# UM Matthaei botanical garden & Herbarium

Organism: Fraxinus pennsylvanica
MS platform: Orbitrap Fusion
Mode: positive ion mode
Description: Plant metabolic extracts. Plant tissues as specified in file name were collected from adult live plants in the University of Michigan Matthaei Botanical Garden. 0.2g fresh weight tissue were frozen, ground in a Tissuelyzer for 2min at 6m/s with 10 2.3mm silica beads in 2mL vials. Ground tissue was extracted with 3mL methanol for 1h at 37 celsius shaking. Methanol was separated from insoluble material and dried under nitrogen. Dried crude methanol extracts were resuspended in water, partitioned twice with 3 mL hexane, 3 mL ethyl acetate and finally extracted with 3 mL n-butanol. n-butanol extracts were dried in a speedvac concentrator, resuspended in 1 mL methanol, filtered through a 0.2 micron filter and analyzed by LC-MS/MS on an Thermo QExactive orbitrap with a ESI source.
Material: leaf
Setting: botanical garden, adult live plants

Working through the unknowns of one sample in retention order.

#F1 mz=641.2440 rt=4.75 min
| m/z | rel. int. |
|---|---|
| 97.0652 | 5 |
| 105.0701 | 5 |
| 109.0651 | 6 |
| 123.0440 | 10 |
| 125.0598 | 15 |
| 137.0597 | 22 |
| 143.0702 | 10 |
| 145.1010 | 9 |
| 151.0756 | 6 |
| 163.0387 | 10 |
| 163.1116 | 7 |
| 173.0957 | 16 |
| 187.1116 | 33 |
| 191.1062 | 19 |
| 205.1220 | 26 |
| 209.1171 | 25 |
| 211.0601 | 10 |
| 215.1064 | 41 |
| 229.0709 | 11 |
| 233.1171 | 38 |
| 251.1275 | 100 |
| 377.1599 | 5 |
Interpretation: Tentative composition C30H41O15+.
Peaks:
  97.0652: C6H9O+
  105.0701: C8H9+
  109.0651: C7H9O+
  123.0440: C7H7O2+
  125.0598: C7H9O2+
  137.0597: C8H9O2+
  143.0702: C7H11O3+
  145.1010: C11H13+
  151.0756: C9H11O2+
  163.0387: C9H7O3+
  163.1116: C11H15O+
  173.0957: C12H13O+
  187.1116: C13H15O+
  191.1062: C12H15O2+
  205.1220: C13H17O2+
  209.1171: C12H17O3+
  211.0601: C10H11O5+
  215.1064: C14H15O2+
  229.0709: C10H13O6+
  233.1171: C14H17O3+
  251.1275: C14H19O4+
  377.1599: C20H25O7+

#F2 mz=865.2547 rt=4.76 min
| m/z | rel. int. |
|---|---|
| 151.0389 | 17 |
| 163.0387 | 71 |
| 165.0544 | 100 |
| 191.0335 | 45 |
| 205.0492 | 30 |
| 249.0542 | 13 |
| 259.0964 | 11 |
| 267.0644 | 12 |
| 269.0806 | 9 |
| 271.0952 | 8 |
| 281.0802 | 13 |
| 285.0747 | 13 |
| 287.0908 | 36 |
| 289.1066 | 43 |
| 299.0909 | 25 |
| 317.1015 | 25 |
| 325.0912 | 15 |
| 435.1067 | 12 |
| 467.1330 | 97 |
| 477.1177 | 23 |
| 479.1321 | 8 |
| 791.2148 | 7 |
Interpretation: Tentative composition C43H45O19+.
Peaks:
  151.0389: C8H7O3+
  163.0387: C9H7O3+
  165.0544: C9H9O3+
  191.0335: C10H7O4+
  205.0492: C11H9O4+
  249.0542: C16H9O3+
  259.0964: C15H15O4+
  267.0644: C16H11O4+
  269.0806: C16H13O4+
  271.0952: C16H15O4+
  281.0802: C17H13O4+
  285.0747: C16H13O5+
  287.0908: C16H15O5+
  289.1066: C16H17O5+
  299.0909: C17H15O5+
  317.1015: C17H17O6+
  325.0912: C15H17O8+
  435.1067: C24H19O8+
  467.1330: C25H23O9+
  477.1177: C26H21O9+
  479.1321: C26H23O9+
  791.2148: C40H39O17+ (loss of C3H6O2)

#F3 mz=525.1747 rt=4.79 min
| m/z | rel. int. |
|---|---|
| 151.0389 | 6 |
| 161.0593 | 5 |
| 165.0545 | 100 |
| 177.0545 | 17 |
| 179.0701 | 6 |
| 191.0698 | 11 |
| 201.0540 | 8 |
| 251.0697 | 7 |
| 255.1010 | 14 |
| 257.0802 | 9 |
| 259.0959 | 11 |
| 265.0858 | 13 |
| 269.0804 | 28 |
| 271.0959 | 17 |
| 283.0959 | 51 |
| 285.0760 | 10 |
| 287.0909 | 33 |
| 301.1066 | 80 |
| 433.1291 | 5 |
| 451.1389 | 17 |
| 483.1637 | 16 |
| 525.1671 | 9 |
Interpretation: Tentative composition C28H29O10+.
Peaks:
  151.0389: C8H7O3+
  161.0593: C10H9O2+
  165.0545: C9H9O3+
  177.0545: C10H9O3+
  179.0701: C10H11O3+
  191.0698: C11H11O3+
  201.0540: C12H9O3+
  251.0697: C16H11O3+
  255.1010: C16H15O3+
  257.0802: C15H13O4+
  259.0959: C15H15O4+
  265.0858: C17H13O3+
  269.0804: C16H13O4+
  271.0959: C16H15O4+
  283.0959: C17H15O4+
  285.0760: C16H13O5+
  287.0909: C16H15O5+
  301.1066: C17H17O5+
  433.1291: C25H21O7+ (loss of C3H8O3)
  451.1389: C25H23O8+ (loss of C3H6O2)
  483.1637: C26H27O9+ (loss of C2H2O)
